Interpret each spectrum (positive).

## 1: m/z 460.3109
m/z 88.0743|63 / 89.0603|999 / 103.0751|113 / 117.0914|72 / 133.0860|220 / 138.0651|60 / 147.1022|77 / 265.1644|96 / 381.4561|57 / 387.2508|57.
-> C20H46NO10+; most likely C20H42O10 as [M+NH4]+. No structure assigned. RT 12.2 min.
Assigned peaks: 89.0603 = C4H9O2+; 103.0751 = C5H11O2+; 117.0914 = C6H13O2+; 133.0860 = C6H13O3+; 147.1022 = C7H15O3+
Structure candidates for C20H42O10 [M+NH4]+, most likely first: OCCOCCOCCOCCOCCCCOCCOCCOCCOCCO 20%; PEG-10EO, CCOCCOCCOCCOCCOCCOCCOCCOCCOCCO 16%; COCCOCCOCCOCCOCCOCCOCCOCCOCCOC 3%; other 61%

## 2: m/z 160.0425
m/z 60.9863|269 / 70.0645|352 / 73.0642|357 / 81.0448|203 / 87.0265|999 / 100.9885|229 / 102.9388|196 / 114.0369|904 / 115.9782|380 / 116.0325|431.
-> C6H10NO2S+; most likely C6H9NO2S as [M+H]+. No structure assigned. RT 12.3 min.
Assigned peaks: 70.0645 = C4H8N+ (loss of C2H2O2S); 73.0642 = C4H9O+ (loss of C2HNOS); 87.0265 = C4H7S+ (loss of C2H3NO2); 114.0369 = C5H8NS+ (loss of CH2O2)

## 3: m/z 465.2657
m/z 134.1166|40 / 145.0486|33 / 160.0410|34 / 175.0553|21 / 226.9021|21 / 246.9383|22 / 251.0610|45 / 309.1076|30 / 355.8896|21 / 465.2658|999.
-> Fragments with one fitting formula: 134.1166 C6H16NO2+. No confident formula. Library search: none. RT 12.1 min.

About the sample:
Sample origin: Homo sapiens
Mass spectrometer: 6540 Q-TOF LC/MS
Study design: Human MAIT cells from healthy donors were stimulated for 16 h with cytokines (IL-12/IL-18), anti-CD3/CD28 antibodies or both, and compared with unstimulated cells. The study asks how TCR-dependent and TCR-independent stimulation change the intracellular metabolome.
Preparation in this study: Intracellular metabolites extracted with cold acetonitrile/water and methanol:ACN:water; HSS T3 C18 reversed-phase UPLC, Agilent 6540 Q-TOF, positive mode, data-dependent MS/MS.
Run details: material: MAIT cells (CD161+ TCR Va7.2+), intracellular extract; time: 16 h; treatment: unstimulated control
Title: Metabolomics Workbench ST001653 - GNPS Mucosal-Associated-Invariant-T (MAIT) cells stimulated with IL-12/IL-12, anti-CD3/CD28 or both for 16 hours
